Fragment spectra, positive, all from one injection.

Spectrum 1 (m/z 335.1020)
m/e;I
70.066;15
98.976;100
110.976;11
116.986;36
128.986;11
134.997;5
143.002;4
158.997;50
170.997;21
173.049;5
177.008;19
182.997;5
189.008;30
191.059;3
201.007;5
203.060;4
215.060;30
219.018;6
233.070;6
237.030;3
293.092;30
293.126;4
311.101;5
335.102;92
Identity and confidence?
Reads as calcium adduct ion (CaC12H23O8+). Observed at 6.3 min.

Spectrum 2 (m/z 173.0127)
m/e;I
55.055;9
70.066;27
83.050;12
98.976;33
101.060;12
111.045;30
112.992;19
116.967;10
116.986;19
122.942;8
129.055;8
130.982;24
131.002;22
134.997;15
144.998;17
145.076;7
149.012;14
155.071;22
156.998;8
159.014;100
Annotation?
Reads as calcium adduct ion (CaC5H9O4+). Observed at 6.4 min.

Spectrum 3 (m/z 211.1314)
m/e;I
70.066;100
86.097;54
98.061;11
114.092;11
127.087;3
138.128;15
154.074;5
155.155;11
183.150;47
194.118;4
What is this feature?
Fragments with one fitting formula: 138.128 C9H16N+, 86.097 C5H12N+. Observed at 6.4 min.

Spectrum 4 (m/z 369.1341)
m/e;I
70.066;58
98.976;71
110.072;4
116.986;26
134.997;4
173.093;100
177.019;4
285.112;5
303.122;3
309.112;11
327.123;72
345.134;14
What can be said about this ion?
Neutral losses: C2H2O to 327.123, C2H4O2 to 309.112. Fragments with one fitting formula: 173.093 C7H13N2O3+. Observed at 6.3 min.

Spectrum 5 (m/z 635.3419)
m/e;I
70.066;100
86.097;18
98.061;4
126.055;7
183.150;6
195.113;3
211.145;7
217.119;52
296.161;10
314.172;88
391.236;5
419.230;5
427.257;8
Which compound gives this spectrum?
Ion C30H47N6O9+, likely [M+H]+ of C30H46N6O9; structure open. Observed at 6.3 min.
Possible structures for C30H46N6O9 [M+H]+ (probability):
  0.12 CC(C)CC(NC(=O)C1CCCN1C(=O)C1CCC(=O)N1)C(=O)N1CCCC1C(=O)N1CCCC1C(=O)NC(C(=O)O)C(C)O (in silico)
  0.88 something else
Assigned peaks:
  427.257 C20H35N4O6+
  391.236 C20H31N4O4+
  314.172 C14H24N3O5+
  296.161 C14H22N3O4+
  217.119 C9H17N2O4+
  211.145 C11H19N2O2+
  183.150 C10H19N2O+
  126.055 C6H8NO2+
  86.097 C5H12N+
  70.066 C4H8N+

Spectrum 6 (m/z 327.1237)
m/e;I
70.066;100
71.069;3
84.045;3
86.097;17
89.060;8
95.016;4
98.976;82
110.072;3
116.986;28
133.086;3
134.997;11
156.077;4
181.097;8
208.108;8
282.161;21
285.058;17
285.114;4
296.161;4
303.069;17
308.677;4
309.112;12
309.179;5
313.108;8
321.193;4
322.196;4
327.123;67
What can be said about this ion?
Neutral losses: H2O to 309.112. Fragments with one fitting formula: 89.060 C4H9O2+, 86.097 C5H12N+. Observed at 6.3 min.

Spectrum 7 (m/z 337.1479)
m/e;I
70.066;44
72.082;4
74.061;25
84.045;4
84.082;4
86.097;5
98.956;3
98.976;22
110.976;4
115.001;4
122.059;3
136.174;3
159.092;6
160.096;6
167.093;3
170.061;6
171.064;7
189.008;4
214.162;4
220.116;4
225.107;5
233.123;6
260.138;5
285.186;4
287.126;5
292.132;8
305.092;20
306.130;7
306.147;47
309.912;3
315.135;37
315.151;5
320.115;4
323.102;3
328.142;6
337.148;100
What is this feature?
Fragments with one fitting formula: 167.093 C6H15O5+, 86.097 C5H12N+, 74.061 C3H8NO+. Observed at 6.3 min.

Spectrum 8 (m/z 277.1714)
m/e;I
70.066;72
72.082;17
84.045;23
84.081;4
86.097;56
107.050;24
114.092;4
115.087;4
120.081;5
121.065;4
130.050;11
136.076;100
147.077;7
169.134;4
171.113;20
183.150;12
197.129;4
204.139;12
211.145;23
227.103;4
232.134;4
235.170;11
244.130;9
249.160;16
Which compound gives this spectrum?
Fragments with one fitting formula: 171.113 C8H15N2O2+, 86.097 C5H12N+, 84.045 C4H6NO+. Observed at 6.4 min.

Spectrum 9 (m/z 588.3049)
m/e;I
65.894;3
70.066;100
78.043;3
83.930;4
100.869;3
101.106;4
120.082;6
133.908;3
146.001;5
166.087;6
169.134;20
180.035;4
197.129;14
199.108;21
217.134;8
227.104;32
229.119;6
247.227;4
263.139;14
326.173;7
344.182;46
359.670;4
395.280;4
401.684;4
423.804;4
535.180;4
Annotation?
Ion C29H42N5O8+, likely [M+H]+ of C29H41N5O8; structure open. Observed at 6.3 min.
Possible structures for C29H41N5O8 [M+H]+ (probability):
  0.17 CC(C)C(NC(=O)C(CCC(=O)O)NC(=O)C1CCCN1C(=O)C(Cc1ccccc1)NC(=O)C1CCCN1)C(=O)O (in silico)
  0.05 CC(C)C(NC(=O)C(CCC(=O)O)NC(=O)C1CCCN1C(=O)C1CCCN1C(=O)C(N)Cc1ccccc1)C(=O)O (in silico)
  0.78 something else
Assigned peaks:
  326.173 C15H24N3O5+
  263.139 C14H19N2O3+
  229.119 C10H17N2O4+
  227.104 C10H15N2O4+
  217.134 C13H17N2O+
  199.108 C9H15N2O3+
  197.129 C10H17N2O2+
  169.134 C9H17N2O+
  166.087 C9H12NO2+
  120.082 C8H10N+
  70.066 C4H8N+

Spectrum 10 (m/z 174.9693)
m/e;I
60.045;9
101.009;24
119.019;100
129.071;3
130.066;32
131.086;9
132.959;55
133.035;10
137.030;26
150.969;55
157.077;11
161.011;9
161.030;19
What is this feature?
Reads as iron adduct ion (FeC4H7O4+). Observed at 6.4 min.

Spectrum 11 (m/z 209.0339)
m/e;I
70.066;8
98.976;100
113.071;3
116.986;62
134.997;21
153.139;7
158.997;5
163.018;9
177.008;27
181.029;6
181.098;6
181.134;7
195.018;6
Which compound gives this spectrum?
Reads as calcium adduct ion (CaC5H13O6+). Observed at 6.4 min.

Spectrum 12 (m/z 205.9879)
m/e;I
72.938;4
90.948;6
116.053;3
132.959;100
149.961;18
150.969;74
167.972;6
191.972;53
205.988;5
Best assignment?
Reads as inorganic or metal-containing ion. Observed at 6.3 min.

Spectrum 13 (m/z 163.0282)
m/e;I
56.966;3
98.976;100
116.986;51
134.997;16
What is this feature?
Reads as inorganic or metal-containing ion. Observed at 6.3 min.

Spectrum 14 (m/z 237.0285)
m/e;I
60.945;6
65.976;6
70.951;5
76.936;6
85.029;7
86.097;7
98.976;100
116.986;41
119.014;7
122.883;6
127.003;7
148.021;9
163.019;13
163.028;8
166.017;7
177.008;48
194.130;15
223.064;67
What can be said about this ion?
Reads as siloxane background ion. This scan alone may not settle the call. Observed at 6.3 min.

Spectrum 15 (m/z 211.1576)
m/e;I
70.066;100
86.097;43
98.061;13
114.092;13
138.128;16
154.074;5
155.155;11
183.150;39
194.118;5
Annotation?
Fragments with one fitting formula: 155.155 C9H19N2+, 138.128 C9H16N+, 114.092 C6H12NO+, 98.061 C5H8NO+, 86.097 C5H12N+. Observed at 6.4 min.

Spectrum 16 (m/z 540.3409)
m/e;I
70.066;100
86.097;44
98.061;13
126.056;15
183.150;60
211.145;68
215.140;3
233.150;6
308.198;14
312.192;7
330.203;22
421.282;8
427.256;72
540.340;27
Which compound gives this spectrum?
[M+H]+ of C26H45N5O7; a weak lead is CCC(C)C(N)C(=O)N1CCCC1C(=O)N1CCCC1C(=O)NC(CC(C)C)C(=O)NC(C(=O)O)C(C)O or something close to it. Observed at 6.3 min.
Possible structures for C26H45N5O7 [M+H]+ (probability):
  0.28 CCC(C)C(N)C(=O)N1CCCC1C(=O)N1CCCC1C(=O)NC(CC(C)C)C(=O)NC(C(=O)O)C(C)O
  0.03 CCC(C)C(N)C(=O)N1CCCC1C(=O)N1CCCC1C(=O)NC(C(=O)NC(C(=O)O)C(C)O)C(C)CC (in silico)
  0.03 CC(C)CC(N)C(=O)N1CCCC1C(=O)N1CCCC1C(=O)NC(CC(C)C)C(=O)NC(C(=O)O)C(C)O (in silico)
  0.66 something else
Assigned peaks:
  540.340 C26H46N5O7+ (precursor)
  427.256 C20H35N4O6+
  421.282 C22H37N4O4+
  330.203 C15H28N3O5+
  312.192 C15H26N3O4+
  308.198 C16H26N3O3+
  233.150 C10H21N2O4+
  211.145 C11H19N2O2+
  183.150 C10H19N2O+
  126.056 C6H8NO2+
  98.061 C5H8NO+
  86.097 C5H12N+
  70.066 C4H8N+

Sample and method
Organism: Bacillus amyloliquefaciens
Acquired on: Q Exactive
Preparation in this study: Strains cultured, extracted and analyzed by LC-MS/MS on a Q Exactive.
Study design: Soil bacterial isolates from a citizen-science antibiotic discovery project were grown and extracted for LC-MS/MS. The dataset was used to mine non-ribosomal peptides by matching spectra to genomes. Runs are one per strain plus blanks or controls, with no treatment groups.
Sample: strain: GZYCT-4
Data set: Tiny Earth JGI strains Batch 1
